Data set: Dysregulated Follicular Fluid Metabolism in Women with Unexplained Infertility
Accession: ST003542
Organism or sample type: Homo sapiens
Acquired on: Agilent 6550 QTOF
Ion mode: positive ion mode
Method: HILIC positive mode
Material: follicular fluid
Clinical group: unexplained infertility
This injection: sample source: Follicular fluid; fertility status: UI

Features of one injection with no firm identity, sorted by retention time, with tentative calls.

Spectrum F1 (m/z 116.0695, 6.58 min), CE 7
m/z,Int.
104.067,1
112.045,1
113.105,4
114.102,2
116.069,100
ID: The ion is C5H10NO2+. A better scan would help confirm this.

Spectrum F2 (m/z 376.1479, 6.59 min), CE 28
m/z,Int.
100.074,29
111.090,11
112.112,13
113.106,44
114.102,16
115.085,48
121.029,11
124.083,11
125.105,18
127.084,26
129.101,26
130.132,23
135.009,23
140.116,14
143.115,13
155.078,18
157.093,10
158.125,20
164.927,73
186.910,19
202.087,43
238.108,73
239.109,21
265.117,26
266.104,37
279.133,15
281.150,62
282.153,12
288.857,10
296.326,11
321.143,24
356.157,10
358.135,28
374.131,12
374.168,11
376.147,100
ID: Fragments with one fitting formula: 130.132 C6H16N3+, 125.105 C7H13N2+, 115.085 C5H11N2O+, 113.106 C6H13N2+, 112.112 C7H14N+, 111.090 C6H11N2+. Formula: undetermined. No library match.

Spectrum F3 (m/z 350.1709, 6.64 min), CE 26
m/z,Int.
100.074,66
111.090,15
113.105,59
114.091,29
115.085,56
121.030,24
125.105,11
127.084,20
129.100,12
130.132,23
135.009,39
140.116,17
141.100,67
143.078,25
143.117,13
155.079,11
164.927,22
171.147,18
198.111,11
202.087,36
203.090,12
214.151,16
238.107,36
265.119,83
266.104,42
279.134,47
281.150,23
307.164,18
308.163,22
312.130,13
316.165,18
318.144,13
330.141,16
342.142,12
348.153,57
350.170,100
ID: Mass differences fit CH4O to 318.144, HNCO to 307.164. Fragments with one fitting formula: 143.117 C7H15N2O+, 130.132 C6H16N3+, 115.085 C5H11N2O+, 114.091 C6H12NO+, 113.105 C6H13N2+, 111.090 C6H11N2+. Formula: undetermined. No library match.
